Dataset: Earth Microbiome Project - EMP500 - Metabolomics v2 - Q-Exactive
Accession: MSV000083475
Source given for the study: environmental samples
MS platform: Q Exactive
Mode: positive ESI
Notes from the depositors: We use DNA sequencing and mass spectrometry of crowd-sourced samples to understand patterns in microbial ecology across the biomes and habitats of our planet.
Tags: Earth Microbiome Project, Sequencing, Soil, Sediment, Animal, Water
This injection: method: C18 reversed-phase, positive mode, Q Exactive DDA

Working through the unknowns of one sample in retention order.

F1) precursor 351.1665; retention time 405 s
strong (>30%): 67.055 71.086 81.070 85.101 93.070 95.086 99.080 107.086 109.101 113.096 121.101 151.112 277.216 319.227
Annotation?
By mass alone: 113.096 C7H13O+, 109.101 C8H13+, 85.101 C6H13+, 81.070 C6H9+, 67.055 C5H7+.

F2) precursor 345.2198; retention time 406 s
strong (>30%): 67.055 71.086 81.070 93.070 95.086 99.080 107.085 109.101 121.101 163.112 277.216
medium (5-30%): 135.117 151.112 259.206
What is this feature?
By mass alone: 99.080 C6H11O+, 95.086 C7H11+, 81.070 C6H9+, 71.086 C5H11+, 67.055 C5H7+. Candidate ion formulas, none certain: C20H34KO2+ (score 0.10, explains 100%).

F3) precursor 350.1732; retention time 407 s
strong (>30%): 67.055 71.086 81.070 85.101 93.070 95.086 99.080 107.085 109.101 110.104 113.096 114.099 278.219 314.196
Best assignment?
Losses from the precursor: HCl to 314.196. By mass alone: 113.096 C7H13O+, 95.086 C7H11+, 85.101 C6H13+, 81.070 C6H9+, 67.055 C5H7+.

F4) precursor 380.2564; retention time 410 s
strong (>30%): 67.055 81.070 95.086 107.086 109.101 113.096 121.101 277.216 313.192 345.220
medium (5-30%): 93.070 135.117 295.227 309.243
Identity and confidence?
Losses from the precursor: H2O + NH3 to 345.220. By mass alone: 113.096 C7H13O+, 109.101 C8H13+, 95.086 C7H11+, 81.070 C6H9+, 67.055 C5H7+. Candidate ion formulas, none certain: C18H39NO5P+ (score 0.58, explains 100%). Top candidate: [M+H]+ of C18H38NO5P.

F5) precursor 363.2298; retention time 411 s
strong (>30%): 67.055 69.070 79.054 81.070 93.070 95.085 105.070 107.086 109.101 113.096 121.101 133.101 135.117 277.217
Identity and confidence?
By mass alone: 107.086 C8H11+, 95.085 C7H11+, 93.070 C7H9+, 81.070 C6H9+, 67.055 C5H7+. Candidate ion formulas, none certain: C18H36O5P+ (score 0.34, explains 96%).

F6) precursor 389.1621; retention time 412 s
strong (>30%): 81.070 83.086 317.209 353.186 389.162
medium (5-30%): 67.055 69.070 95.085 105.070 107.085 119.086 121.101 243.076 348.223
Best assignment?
Losses from the precursor: HCl to 353.186. By mass alone: 107.085 C8H11+, 95.085 C7H11+, 83.086 C6H11+, 81.070 C6H9+, 69.070 C5H9+.

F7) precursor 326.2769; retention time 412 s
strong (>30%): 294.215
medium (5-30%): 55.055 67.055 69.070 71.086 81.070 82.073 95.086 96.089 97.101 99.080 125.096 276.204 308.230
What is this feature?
Composition C20H37O3+; not identified further. The selected precursor is its M+1 isotope peak.

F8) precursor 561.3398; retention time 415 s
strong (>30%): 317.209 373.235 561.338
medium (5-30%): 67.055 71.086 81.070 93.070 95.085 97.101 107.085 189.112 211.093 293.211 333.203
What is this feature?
Assigned ions: 373.235 C21H34NaO4+, 317.209 C18H30NaO3+, 293.211 C18H29O3+, 93.070 C7H9+, 81.070 C6H9+, 67.055 C5H7+. Tentative composition C30H50NaO8+. Confidence 0.53.

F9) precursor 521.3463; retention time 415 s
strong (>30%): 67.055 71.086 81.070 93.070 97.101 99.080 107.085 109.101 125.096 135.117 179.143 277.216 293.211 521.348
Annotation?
By mass alone: 109.101 C8H13+, 97.101 C7H13+, 93.070 C7H9+, 81.070 C6H9+, 67.055 C5H7+. Candidate ion formulas, none certain: C30H49O7+ (score 0.50, explains 100%).

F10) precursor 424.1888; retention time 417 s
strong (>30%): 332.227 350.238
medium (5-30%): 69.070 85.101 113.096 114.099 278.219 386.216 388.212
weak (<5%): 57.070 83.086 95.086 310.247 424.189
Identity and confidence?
Losses from the precursor: HCl to 388.212. By mass alone: 113.096 C7H13O+, 85.101 C6H13+, 69.070 C5H9+.

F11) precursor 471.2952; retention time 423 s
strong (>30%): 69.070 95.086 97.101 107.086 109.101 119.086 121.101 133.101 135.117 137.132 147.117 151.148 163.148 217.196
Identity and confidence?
Peaks explained: 217.196 C16H25+, 107.086 C8H11+, 95.086 C7H11+. Likely formula C25H42O8 ([M+H]+, ion C25H43O8+). Confidence 0.82.

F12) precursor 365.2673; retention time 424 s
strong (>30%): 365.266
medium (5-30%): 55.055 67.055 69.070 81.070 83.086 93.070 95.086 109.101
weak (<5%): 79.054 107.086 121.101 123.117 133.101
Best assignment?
Assigned ions: 109.101 C8H13+, 95.086 C7H11+, 81.070 C6H9+, 67.055 C5H7+. Likely formula C20H38O4 ([M+Na]+, ion C20H38NaO4+). Likely class: Fatty Acyls. Confidence 0.89.
Structure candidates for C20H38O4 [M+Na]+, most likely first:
- 12-acetyloxyoctadecanoic acid, CCCCCCC(CCCCCCCCCCC(=O)O)OC(C)=O 0.09
- 9-acetyloxyoctadecanoic acid, CCCCCCCCCC(CCCCCCCC(=O)O)OC(C)=O 0.08
- 8-acetyloxyoctadecanoic acid, CCCCCCCCCCC(CCCCCCC(=O)O)OC(C)=O 0.05
- 10-acetyloxyoctadecanoic acid, CCCCCCCCC(CCCCCCCCC(=O)O)OC(C)=O 0.05
- not listed 0.73

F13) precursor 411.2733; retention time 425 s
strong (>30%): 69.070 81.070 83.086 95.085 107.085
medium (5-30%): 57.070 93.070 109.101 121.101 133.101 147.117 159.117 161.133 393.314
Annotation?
By mass alone: 107.085 C8H11+, 95.085 C7H11+, 83.086 C6H11+, 81.070 C6H9+, 69.070 C5H9+. Candidate ion formulas, none certain: C23H39O6+ (score 0.46, explains 90%).

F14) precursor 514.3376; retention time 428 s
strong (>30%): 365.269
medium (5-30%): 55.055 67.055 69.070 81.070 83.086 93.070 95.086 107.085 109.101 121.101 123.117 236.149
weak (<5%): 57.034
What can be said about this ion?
Fragments: 365.269 C22H37O4+, 109.101 C8H13+, 95.086 C7H11+, 81.070 C6H9+, 69.070 C5H9+, 67.055 C5H7+. Tentative composition C27H48NO8+. Confidence 0.57.

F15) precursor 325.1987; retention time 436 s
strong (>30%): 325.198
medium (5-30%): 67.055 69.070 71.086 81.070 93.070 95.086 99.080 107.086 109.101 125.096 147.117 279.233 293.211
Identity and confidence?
Tentative composition C16H30NaO5+. This spectrum alone may not be enough to confirm it. Confidence 0.64.

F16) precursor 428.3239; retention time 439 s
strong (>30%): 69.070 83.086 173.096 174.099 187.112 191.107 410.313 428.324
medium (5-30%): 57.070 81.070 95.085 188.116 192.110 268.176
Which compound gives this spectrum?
Losses from the precursor: H2O to 410.313. Composition C28H43O3+; not identified further. Likely class: Steroids and steroid derivatives. The selected precursor is its M+1 isotope peak. Confidence 0.97.

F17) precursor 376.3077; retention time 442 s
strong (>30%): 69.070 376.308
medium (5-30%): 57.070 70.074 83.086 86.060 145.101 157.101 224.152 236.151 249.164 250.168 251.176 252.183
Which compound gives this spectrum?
Composition C28H39+; not identified further. The selected precursor is its M+1 isotope peak.

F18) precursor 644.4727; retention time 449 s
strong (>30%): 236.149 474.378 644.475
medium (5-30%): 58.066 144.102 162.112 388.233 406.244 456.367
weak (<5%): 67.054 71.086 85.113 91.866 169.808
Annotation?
Tentative composition C35H66NO9+.

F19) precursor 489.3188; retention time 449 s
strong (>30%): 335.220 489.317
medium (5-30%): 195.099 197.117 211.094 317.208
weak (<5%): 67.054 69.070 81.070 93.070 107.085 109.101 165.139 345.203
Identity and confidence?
Tentative composition C27H46NaO6+. Confidence 0.51.

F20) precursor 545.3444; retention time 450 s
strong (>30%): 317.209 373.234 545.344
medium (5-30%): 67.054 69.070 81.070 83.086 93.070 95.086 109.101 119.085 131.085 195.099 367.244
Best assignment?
Tentative composition C30H50NaO7+.

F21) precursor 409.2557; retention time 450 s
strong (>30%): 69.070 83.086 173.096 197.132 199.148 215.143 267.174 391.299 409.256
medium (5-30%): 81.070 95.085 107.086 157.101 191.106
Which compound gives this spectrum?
Tentative composition C21H38NaO6+. This ion alone may not settle the call. Confidence 0.52.

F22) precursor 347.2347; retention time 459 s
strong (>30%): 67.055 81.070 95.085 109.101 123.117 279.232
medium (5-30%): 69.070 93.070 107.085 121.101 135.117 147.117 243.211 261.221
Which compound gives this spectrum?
Tentative composition C20H36KO2+. This ion alone may not settle the call. Confidence 0.58.

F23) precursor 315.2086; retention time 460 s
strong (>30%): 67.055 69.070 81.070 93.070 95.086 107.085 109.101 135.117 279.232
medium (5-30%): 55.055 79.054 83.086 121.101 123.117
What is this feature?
Losses from the precursor: HCl to 279.232. By mass alone: 109.101 C8H13+, 95.086 C7H11+, 81.070 C6H9+, 69.070 C5H9+, 67.055 C5H7+.

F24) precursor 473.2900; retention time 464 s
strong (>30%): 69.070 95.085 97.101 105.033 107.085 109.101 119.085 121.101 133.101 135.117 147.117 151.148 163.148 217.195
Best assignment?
Likely formula C28H40O6 ([M+H]+, ion C28H41O6+). Confidence 0.82.

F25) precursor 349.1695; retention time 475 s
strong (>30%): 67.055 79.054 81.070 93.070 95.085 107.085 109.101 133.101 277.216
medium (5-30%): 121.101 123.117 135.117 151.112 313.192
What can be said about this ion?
Losses from the precursor: HCl to 313.192. By mass alone: 109.101 C8H13+, 107.085 C8H11+, 93.070 C7H9+, 81.070 C6H9+, 67.055 C5H7+.

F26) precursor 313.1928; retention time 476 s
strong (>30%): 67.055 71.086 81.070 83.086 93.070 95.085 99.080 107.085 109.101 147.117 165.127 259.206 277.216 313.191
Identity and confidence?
Losses from the precursor: HCl to 277.216. By mass alone: 165.127 C11H17O+, 95.085 C7H11+, 81.070 C6H9+, 71.086 C5H11+, 67.055 C5H7+. Candidate ion formulas, none certain: C17H30O3P+ (score 0.29, explains 90%).

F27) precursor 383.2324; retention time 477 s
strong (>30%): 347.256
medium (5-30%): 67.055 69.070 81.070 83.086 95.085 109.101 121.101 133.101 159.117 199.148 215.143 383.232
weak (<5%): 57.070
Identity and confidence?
Losses from the precursor: HCl to 347.256. By mass alone: 159.117 C12H15+, 109.101 C8H13+, 95.085 C7H11+, 81.070 C6H9+, 69.070 C5H9+.

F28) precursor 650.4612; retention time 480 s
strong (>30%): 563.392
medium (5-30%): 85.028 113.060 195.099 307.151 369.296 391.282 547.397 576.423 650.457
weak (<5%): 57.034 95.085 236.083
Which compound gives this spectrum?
By mass alone: 113.060 C6H9O2+, 85.028 C4H5O2+.

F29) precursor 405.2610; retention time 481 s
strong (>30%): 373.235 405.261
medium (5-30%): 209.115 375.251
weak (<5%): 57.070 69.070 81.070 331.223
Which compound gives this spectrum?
Losses from the precursor: CH2O to 375.251, CH4O to 373.235. Likely formula C22H38O5 ([M+Na]+, ion C22H38NaO5+). Confidence 0.87.
